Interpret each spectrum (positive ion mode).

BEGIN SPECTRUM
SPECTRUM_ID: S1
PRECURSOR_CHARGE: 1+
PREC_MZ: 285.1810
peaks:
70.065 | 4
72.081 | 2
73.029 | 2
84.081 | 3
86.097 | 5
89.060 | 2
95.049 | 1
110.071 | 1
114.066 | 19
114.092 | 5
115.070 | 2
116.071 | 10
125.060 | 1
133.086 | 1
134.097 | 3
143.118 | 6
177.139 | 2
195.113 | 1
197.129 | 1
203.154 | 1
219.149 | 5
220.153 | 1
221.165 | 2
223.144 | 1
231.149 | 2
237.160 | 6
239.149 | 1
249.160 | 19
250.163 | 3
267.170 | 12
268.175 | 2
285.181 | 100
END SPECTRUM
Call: Ion formula probably C14H25N2O4+. RT 2.1 min.
Peaks: 285.181 C14H25N2O4+ precursor; 267.170 C14H23N2O3+ loss of H2O; 249.160 C14H21N2O2+ loss of 2 H2O; 237.160 C13H21N2O2+ loss of CH4O2; 231.149 C14H19N2O+ loss of 3 H2O; 223.144 C12H19N2O2+ loss of C2H6O2; 221.165 C13H21N2O+ loss of CH2O2 + H2O; 219.149 C13H19N2O+ loss of CH6O3; 203.154 C13H19N2+ loss of CH6O4; 197.129 C10H17N2O2+ loss of C4H8O2; 195.113 C10H15N2O2+ loss of C4H10O2; 177.139 C11H17N2+; 143.118 C7H15N2O+; 134.097 C9H12N+; 125.060 C7H9O2+; 116.071 C5H10NO2+; 114.092 C6H12NO+; 95.049 C6H7O+; 86.097 C5H12N+; 84.081 C5H10N+; 73.029 C3H5O2+; 72.081 C4H10N+; 70.065 C4H8N+

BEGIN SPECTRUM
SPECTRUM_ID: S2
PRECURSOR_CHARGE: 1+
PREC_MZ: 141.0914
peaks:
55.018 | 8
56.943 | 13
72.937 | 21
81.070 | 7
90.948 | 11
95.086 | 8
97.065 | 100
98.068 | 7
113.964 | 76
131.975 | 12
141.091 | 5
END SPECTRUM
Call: Ion formula C8H13O2+; adduct and structure open. Much of the strong signal is not assigned to this ion. RT 2.2 min.

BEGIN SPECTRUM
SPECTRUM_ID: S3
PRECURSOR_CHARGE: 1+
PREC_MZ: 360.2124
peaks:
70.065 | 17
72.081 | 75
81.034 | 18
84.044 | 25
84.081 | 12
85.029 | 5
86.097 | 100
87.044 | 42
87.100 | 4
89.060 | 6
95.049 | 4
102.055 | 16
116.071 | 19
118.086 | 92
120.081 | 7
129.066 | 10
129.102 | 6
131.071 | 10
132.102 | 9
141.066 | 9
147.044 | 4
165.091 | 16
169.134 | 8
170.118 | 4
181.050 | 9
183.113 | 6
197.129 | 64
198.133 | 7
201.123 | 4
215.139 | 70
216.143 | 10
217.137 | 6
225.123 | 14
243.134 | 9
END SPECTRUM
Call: Tentatively Glu-Ile-Val, CCC(C)C(NC(=O)C(N)CCC(=O)O)C(=O)NC(C(=O)O)C(C)C or a related isomer (C16H29N3O6, [M+H]+). Class: Polypeptides. RT 2.2 min.
Ranked candidates for C16H29N3O6 [M+H]+: Glu-Ile-Val, CCC(C)C(NC(=O)C(N)CCC(=O)O)C(=O)NC(C(=O)O)C(C)C 0.34; Glu-Leu-Val, CC(C)CC(NC(=O)C(N)CCC(=O)O)C(=O)NC(C(=O)O)C(C)C 0.09; other 0.57
Peaks: 243.134 C11H19N2O4+; 225.123 C11H17N2O3+; 215.139 C10H19N2O3+; 201.123 C9H17N2O3+; 197.129 C10H17N2O2+; 183.113 C9H15N2O2+; 181.050 C9H9O4+; 170.118 C9H16NO2+; 169.134 C9H17N2O+; 165.091 C10H13O2+; 147.044 C9H7O2+; 141.066 C6H9N2O2+; 132.102 C6H14NO2+; 131.071 C6H11O3+; 129.102 C6H13N2O+; 129.066 C5H9N2O2+; 120.081 C8H10N+; 118.086 C5H12NO2+; 116.071 C5H10NO2+; 102.055 C4H8NO2+; 95.049 C6H7O+; 89.060 C4H9O2+; 87.044 C4H7O2+; 86.097 C5H12N+; 85.029 C4H5O2+; 84.081 C5H10N+; 84.044 C4H6NO+; 81.034 C5H5O+; 72.081 C4H10N+; 70.065 C4H8N+

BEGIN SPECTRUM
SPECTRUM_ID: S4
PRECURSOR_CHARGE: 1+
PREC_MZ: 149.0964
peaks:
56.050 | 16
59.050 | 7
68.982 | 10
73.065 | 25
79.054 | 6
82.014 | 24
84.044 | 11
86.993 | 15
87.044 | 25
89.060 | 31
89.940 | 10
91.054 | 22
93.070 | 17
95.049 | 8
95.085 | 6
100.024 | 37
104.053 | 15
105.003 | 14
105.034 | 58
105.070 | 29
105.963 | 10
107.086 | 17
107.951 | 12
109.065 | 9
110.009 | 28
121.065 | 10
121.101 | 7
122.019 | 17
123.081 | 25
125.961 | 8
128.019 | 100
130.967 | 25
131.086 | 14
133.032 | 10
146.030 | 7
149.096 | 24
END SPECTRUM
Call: Ion formula C10H13O+; adduct and structure open. Much of the strong signal is not assigned to this ion. RT 2.1 min.

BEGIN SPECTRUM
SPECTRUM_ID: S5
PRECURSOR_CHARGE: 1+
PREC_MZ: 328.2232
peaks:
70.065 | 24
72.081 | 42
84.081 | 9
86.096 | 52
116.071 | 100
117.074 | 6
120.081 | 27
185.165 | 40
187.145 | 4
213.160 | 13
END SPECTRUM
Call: Tentatively Leu-Val-Pro, CC(C)CC(N)C(=O)NC(C(=O)N1CCCC1C(=O)O)C(C)C or a related isomer (C16H29N3O4, [M+H]+). Class: Carboxylic acids and derivatives. RT 2.2 min.
Ranked candidates for C16H29N3O4 [M+H]+: Ile-Val-Pro, CCC(C)C(N)C(=O)NC(C(=O)N1CCCC1C(=O)O)C(C)C 0.10; Val-Ile-Pro, CCC(C)C(NC(=O)C(N)C(C)C)C(=O)N1CCCC1C(=O)O 0.08; Leu-Val-Pro, CC(C)CC(N)C(=O)NC(C(=O)N1CCCC1C(=O)O)C(C)C 0.06; Val-Leu-Pro, CC(C)CC(NC(=O)C(N)C(C)C)C(=O)N1CCCC1C(=O)O 0.04; other 0.72
Peaks: 213.160 C11H21N2O2+; 187.145 C9H19N2O2+; 185.165 C10H21N2O+; 120.081 C8H10N+; 116.071 C5H10NO2+; 86.096 C5H12N+; 84.081 C5H10N+; 72.081 C4H10N+; 70.065 C4H8N+

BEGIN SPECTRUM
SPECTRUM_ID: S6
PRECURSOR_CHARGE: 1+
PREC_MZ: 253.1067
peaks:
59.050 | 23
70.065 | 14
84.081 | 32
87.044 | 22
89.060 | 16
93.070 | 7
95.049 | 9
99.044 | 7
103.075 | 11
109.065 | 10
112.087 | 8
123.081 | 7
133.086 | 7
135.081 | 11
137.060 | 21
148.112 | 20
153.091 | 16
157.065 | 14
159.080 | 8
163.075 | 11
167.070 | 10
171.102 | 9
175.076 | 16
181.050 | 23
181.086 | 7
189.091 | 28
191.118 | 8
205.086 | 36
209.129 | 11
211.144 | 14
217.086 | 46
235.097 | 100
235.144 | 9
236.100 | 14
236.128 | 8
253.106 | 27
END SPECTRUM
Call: Neutral losses: H2O to 235.097, 2 H2O to 217.086, CH2O2 + H2O to 189.091. Small ions: 171.102 C9H15O3+, 167.070 C9H11O3+, 153.091 C9H13O2+, 148.112 C10H14N+, 137.060 C8H9O2+, 135.081 C9H11O+, 133.086 C6H13O3+, 123.081 C8H11O+, 112.087 C5H10N3+, 109.065 C7H9O+, 103.075 C5H11O2+, 99.044 C5H7O2+, 95.049 C6H7O+, 93.070 C7H9+, 89.060 C4H9O2+, 87.044 C4H7O2+, 84.081 C5H10N+, 70.065 C4H8N+, 59.050 C3H7O+. RT 2.1 min.

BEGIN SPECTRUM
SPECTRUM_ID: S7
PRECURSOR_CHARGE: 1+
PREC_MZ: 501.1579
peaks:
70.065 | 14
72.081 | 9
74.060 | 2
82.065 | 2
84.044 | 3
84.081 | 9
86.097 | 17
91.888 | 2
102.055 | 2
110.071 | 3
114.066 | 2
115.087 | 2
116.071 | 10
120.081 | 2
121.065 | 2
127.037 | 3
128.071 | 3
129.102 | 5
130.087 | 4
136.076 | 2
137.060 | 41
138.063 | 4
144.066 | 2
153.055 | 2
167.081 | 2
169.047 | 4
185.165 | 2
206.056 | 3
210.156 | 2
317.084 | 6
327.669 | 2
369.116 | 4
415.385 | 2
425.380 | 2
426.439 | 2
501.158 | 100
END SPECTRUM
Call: Small ions: 153.055 C8H9O3+, 137.060 C8H9O2+, 136.076 C8H10NO+, 130.087 C6H12NO2+, 129.102 C6H13N2O+, 128.071 C6H10NO2+, 116.071 C5H10NO2+, 115.087 C5H11N2O+, 110.071 C5H8N3+, 86.097 C5H12N+, 84.081 C5H10N+, 84.044 C4H6NO+, 74.060 C3H8NO+, 72.081 C4H10N+, 70.065 C4H8N+. RT 2.1 min.

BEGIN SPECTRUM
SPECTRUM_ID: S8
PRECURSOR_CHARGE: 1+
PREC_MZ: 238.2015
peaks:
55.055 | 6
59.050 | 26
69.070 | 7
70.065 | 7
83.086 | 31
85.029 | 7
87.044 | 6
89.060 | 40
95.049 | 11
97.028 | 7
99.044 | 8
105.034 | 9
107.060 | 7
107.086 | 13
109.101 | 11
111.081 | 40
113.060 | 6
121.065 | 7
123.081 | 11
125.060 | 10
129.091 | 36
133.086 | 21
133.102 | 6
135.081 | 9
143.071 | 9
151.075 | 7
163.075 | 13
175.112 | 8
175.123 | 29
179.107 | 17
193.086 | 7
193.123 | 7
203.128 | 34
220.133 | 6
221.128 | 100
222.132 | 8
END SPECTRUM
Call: Likely formula C11H24O4 ([M+NH4]+, ion C11H28NO4+). Class: Organooxygen compounds. This scan alone may not settle the call. RT 2.2 min.
Peaks: 129.091 C7H13O2+; 123.081 C8H11O+; 113.060 C6H9O2+; 111.081 C7H11O+; 109.101 C8H13+; 107.086 C8H11+; 99.044 C5H7O2+; 95.049 C6H7O+; 89.060 C4H9O2+; 87.044 C4H7O2+; 85.029 C4H5O2+; 83.086 C6H11+; 69.070 C5H9+; 59.050 C3H7O+; 55.055 C4H7+

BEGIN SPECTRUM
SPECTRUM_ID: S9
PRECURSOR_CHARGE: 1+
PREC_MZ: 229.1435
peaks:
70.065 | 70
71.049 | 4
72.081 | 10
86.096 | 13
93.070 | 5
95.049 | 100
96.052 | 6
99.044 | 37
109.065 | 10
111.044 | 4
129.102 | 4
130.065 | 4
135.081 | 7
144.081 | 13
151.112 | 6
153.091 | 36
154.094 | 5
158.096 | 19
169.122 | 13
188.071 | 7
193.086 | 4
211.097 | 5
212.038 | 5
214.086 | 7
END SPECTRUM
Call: Neutral losses: C2H4O2 to 169.122. Small ions: 169.122 C10H17O2+, 158.096 C11H12N+, 153.091 C9H13O2+, 151.112 C10H15O+, 144.081 C10H10N+, 109.065 C7H9O+, 99.044 C5H7O2+, 95.049 C6H7O+, 86.096 C5H12N+, 72.081 C4H10N+, 70.065 C4H8N+. RT 2.1 min.

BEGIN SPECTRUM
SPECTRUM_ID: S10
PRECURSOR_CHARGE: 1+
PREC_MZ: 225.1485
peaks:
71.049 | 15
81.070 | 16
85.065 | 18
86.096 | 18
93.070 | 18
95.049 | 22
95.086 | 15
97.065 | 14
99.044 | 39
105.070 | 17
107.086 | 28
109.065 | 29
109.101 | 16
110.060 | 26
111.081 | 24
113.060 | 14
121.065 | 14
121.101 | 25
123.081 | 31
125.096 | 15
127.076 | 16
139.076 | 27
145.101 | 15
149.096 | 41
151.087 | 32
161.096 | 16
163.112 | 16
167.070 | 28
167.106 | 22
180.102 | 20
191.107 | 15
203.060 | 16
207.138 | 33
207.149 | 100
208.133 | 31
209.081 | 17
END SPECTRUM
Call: Neutral losses: H2O to 207.138. Small ions: 163.112 C11H15O+, 151.087 C8H11N2O+, 149.096 C10H13O+, 139.076 C8H11O2+, 127.076 C7H11O2+, 125.096 C8H13O+, 123.081 C8H11O+, 121.101 C9H13+, 121.065 C8H9O+, 113.060 C6H9O2+, 111.081 C7H11O+, 109.101 C8H13+, 109.065 C7H9O+, 107.086 C8H11+, 105.070 C8H9+, 99.044 C5H7O2+, 97.065 C6H9O+, 95.086 C7H11+, 95.049 C6H7O+, 93.070 C7H9+, 86.096 C5H12N+, 85.065 C5H9O+, 81.070 C6H9+, 71.049 C4H7O+. RT 2.1 min.

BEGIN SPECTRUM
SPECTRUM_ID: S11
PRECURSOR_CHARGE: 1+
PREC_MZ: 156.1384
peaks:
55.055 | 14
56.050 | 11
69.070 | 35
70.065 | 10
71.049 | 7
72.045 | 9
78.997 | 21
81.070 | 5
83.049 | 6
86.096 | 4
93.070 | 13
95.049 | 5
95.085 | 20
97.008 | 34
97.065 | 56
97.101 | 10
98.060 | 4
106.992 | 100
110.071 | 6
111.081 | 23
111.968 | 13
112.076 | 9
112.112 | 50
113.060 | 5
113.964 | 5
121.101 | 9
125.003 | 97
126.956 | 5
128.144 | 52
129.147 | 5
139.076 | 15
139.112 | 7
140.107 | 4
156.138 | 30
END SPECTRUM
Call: Ion formula C9H18NO+; adduct and structure open. RT 2.1 min.

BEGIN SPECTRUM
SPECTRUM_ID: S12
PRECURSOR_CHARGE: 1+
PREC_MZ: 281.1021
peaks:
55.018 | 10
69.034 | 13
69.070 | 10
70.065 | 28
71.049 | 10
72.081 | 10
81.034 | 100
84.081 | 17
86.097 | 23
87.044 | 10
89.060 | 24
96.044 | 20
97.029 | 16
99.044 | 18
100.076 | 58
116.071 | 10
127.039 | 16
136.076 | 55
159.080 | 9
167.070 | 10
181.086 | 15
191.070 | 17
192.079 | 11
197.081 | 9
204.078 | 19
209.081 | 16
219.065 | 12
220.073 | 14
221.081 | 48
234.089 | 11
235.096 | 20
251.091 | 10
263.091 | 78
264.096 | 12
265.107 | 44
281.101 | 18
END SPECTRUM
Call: Neutral losses: H2O to 263.091, CH2O2 to 235.096, C2H4O2 to 221.081. Small ions: 167.070 C9H11O3+, 136.076 C8H10NO+, 127.039 C6H7O3+, 116.071 C5H10NO2+, 100.076 C5H10NO+, 99.044 C5H7O2+, 97.029 C5H5O2+, 96.044 C5H6NO+, 89.060 C4H9O2+, 87.044 C4H7O2+, 86.097 C5H12N+, 84.081 C5H10N+, 81.034 C5H5O+, 72.081 C4H10N+, 71.049 C4H7O+, 70.065 C4H8N+, 69.070 C5H9+, 69.034 C4H5O+, 55.018 C3H3O+. RT 2.2 min.

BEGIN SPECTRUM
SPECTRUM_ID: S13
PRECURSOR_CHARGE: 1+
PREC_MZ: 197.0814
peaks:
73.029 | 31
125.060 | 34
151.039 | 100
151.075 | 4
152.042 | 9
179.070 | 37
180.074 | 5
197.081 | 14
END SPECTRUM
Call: [M+H]+ of C10H12O4; best candidate, uncertain: beta-Hydroxypropiovanillone, COc1cc(C(=O)CCO)ccc1O. RT 2.2 min.
Ranked candidates for C10H12O4 [M+H]+: beta-Hydroxypropiovanillone, COc1cc(C(=O)CCO)ccc1O 0.57; 3-hydroxy-1-(3-hydroxy-4-methoxyphenyl)propan-1-one, COc1ccc(C(=O)CCO)cc1O 0.03; other 0.40
Peaks: 197.081 C10H13O4+ precursor; 179.070 C10H11O3+ loss of H2O; 151.075 C9H11O2+ loss of CH2O2; 151.039 C8H7O3+ loss of C2H6O; 125.060 C7H9O2+ loss of C3H4O2; 73.029 C3H5O2+

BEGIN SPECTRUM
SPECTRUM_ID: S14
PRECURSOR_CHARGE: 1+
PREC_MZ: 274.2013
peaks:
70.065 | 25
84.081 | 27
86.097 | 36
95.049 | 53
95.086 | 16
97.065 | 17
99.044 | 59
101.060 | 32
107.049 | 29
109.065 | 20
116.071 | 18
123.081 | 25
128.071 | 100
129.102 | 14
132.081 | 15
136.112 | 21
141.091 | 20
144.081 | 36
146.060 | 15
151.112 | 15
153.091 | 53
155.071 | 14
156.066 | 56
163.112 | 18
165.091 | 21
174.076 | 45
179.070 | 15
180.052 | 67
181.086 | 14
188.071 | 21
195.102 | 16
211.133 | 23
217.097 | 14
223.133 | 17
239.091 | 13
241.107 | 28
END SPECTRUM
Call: Ion formula probably C14H28NO4+. This scan alone may not settle the call. RT 2.1 min.
Peaks: 211.133 C12H19O3+ loss of C2H9NO; 174.076 C7H12NO4+; 163.112 C11H15O+; 144.081 C10H10N+; 141.091 C8H13O2+; 136.112 C9H14N+; 132.081 C9H10N+; 128.071 C6H10NO2+; 123.081 C8H11O+; 116.071 C5H10NO2+; 109.065 C7H9O+; 107.049 C7H7O+; 101.060 C5H9O2+; 99.044 C5H7O2+; 97.065 C6H9O+; 95.086 C7H11+; 95.049 C6H7O+; 86.097 C5H12N+; 84.081 C5H10N+; 70.065 C4H8N+

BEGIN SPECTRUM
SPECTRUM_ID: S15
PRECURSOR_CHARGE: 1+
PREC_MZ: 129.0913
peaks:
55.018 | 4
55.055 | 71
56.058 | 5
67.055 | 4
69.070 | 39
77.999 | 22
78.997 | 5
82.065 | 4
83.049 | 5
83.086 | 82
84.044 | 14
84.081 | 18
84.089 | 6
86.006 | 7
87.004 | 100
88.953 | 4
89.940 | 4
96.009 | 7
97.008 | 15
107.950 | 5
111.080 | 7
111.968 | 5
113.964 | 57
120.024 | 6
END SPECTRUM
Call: Neutral losses: CH2O2 to 83.086, C2H4O2 to 69.070. Small ions: 111.080 C7H11O+, 84.081 C5H10N+, 84.044 C4H6NO+, 83.086 C6H11+, 83.049 C5H7O+, 69.070 C5H9+, 55.055 C4H7+. RT 2.1 min.

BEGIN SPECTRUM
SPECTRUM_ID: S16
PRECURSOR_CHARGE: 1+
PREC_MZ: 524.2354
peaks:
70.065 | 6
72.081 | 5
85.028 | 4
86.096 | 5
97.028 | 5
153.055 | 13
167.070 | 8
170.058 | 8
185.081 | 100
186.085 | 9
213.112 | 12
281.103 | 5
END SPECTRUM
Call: Likely formula C22H34O13 ([M+NH4]+, ion C22H38NO13+). This scan alone may not settle the call. RT 2.1 min.
Peaks: 281.103 C14H17O6+; 213.112 C11H17O4+; 185.081 C9H13O4+; 167.070 C9H11O3+; 153.055 C8H9O3+; 97.028 C5H5O2+; 85.028 C4H5O2+

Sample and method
Species: Homo sapiens
Instrument: Q Exactive
Study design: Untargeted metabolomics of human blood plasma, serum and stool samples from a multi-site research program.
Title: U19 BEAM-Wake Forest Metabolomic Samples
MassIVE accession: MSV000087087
